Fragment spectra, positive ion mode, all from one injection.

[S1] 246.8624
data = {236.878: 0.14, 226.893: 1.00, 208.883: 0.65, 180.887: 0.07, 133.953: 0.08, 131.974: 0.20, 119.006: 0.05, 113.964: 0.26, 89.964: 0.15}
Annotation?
Reads as inorganic or metal-containing ion. Elutes at 4 s.

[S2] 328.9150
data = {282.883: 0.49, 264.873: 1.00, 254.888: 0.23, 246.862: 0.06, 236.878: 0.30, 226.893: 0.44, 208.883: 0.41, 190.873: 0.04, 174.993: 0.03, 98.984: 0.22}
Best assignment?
Reads as inorganic or metal-containing ion. Elutes at 4 s.

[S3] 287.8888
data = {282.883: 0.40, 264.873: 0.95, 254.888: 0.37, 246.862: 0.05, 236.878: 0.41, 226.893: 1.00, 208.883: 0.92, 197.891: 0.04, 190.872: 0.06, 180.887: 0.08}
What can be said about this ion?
Reads as inorganic or metal-containing ion. Elutes at 8 s.

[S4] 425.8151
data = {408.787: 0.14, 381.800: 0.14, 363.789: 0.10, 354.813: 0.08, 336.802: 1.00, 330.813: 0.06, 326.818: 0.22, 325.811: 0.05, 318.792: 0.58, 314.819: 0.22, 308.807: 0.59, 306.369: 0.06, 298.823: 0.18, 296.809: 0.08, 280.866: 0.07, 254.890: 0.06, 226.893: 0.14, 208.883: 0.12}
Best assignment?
Reads as inorganic or metal-containing ion. Elutes at 11 s.

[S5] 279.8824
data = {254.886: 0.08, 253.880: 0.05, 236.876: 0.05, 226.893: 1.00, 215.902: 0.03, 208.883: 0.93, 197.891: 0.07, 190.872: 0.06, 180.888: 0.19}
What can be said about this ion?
Reads as inorganic or metal-containing ion. Elutes at 12 s.

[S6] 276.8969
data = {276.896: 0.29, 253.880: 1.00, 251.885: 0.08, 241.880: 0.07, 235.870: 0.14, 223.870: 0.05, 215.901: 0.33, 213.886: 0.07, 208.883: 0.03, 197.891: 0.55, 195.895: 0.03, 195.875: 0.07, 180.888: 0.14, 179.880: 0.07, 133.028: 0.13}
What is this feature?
Reads as inorganic or metal-containing ion. Elutes at 14 s.

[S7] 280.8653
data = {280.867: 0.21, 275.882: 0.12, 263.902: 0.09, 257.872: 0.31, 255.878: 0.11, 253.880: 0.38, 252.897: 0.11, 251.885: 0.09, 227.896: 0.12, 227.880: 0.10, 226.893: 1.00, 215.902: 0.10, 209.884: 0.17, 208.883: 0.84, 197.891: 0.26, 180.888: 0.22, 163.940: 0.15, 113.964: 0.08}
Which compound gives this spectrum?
Reads as inorganic or metal-containing ion. Elutes at 16 s.

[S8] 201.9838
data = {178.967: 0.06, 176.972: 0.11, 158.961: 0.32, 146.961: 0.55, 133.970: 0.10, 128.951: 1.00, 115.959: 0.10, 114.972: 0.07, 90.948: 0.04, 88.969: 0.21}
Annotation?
Reads as inorganic or metal-containing ion. Elutes at 17 s.

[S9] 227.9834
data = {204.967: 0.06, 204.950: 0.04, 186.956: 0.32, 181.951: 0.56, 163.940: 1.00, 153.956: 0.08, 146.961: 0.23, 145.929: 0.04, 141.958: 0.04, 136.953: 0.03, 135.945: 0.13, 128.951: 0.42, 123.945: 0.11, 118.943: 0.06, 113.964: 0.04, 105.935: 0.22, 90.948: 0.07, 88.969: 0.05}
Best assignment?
Reads as inorganic or metal-containing ion. Elutes at 17 s.

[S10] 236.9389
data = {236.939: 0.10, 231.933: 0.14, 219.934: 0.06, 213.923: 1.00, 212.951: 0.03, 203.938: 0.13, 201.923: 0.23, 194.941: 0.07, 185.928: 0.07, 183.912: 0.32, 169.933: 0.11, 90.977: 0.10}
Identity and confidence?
Reads as inorganic or metal-containing ion. Elutes at 17 s.

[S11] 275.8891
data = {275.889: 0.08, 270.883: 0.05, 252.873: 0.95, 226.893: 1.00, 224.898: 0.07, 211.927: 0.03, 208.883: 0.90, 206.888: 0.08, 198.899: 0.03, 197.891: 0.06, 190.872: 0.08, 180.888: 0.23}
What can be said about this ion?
Reads as inorganic or metal-containing ion. Elutes at 17 s.

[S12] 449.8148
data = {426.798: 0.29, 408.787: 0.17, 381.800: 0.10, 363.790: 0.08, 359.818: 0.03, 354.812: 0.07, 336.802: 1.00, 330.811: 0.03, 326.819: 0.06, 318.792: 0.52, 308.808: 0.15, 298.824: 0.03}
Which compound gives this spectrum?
Reads as inorganic or metal-containing ion. Elutes at 18 s.

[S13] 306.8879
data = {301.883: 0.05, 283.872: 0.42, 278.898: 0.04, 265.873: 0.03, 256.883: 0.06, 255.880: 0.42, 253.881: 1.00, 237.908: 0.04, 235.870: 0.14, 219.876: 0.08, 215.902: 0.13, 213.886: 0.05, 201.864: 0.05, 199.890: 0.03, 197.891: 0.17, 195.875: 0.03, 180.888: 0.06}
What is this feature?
Reads as inorganic or metal-containing ion. Elutes at 20 s.

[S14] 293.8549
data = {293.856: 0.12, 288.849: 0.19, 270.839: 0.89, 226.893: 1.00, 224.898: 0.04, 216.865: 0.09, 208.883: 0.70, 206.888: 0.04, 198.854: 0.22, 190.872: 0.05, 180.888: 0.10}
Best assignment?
Reads as inorganic or metal-containing ion. Elutes at 20 s.

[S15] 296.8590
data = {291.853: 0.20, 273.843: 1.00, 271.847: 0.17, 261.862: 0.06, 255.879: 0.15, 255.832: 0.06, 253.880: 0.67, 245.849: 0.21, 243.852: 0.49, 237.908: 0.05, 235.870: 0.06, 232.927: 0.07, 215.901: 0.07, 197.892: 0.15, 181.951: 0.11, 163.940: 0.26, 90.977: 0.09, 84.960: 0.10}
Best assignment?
Reads as inorganic or metal-containing ion. Elutes at 21 s.

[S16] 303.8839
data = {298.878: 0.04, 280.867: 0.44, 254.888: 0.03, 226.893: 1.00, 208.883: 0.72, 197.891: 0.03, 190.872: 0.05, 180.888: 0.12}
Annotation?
Reads as inorganic or metal-containing ion. Elutes at 24 s.

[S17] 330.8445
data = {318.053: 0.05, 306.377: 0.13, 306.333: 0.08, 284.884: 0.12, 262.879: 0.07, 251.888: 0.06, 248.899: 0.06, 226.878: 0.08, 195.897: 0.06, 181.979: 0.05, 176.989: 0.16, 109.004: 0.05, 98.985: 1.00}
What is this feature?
Reads as inorganic or metal-containing ion. A better scan would help confirm this. Elutes at 24 s.

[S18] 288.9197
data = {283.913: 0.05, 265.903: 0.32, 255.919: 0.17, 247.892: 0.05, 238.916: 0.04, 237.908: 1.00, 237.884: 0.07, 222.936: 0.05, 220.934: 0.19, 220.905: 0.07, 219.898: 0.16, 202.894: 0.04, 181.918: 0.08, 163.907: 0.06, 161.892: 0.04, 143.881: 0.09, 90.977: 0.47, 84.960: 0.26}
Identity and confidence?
Reads as inorganic or metal-containing ion. Elutes at 28 s.

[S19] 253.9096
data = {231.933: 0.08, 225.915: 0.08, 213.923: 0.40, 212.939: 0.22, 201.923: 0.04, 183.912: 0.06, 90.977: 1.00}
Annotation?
Reads as inorganic or metal-containing ion. Elutes at 38 s.

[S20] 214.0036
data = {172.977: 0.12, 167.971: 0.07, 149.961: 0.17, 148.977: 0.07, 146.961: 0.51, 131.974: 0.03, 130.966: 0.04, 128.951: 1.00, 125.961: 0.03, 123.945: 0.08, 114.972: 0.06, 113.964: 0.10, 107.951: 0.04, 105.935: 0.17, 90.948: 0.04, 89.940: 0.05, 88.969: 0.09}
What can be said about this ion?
Reads as inorganic or metal-containing ion. Elutes at 46 s.

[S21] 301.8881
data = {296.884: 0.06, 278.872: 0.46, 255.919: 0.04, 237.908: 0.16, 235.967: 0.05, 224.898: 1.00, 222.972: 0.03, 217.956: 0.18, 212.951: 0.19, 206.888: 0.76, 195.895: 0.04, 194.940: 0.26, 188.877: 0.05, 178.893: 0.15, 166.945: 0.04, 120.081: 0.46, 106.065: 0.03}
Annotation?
Reads as inorganic or metal-containing ion. Elutes at 47 s.

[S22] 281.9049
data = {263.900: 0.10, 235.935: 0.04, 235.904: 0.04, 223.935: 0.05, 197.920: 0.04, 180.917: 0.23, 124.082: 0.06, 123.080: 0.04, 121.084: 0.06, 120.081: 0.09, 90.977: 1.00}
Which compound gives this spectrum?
Reads as inorganic or metal-containing ion. Elutes at 47 s.

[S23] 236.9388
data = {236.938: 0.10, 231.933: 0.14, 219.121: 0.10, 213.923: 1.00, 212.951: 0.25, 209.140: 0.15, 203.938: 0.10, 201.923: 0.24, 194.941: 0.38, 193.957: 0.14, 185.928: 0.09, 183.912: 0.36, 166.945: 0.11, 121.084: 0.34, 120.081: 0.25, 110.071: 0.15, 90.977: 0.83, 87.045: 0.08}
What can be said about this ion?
Reads as inorganic or metal-containing ion. Elutes at 48 s.

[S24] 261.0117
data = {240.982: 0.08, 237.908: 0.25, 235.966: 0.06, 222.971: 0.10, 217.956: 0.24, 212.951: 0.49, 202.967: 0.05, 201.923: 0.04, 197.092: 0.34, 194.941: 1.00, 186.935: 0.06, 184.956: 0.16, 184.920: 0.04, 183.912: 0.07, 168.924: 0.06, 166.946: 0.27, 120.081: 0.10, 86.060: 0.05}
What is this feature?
Reads as inorganic or metal-containing ion. Elutes at 48 s.

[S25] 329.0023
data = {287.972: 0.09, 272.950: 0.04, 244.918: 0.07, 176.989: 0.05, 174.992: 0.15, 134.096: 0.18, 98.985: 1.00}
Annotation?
Reads as inorganic or metal-containing ion. Elutes at 49 s.

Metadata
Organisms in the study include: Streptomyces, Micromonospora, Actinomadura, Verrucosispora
Instrument: Q Exactive
Preparation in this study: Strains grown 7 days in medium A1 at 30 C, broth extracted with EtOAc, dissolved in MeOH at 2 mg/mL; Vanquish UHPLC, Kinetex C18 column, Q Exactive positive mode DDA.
Strain: PTE-081
Medium: medium A1
Extract: ethyl acetate
Time: 7 days
Material: bacterial culture crude extract
Method: Q Exactive, C18, positive mode
Data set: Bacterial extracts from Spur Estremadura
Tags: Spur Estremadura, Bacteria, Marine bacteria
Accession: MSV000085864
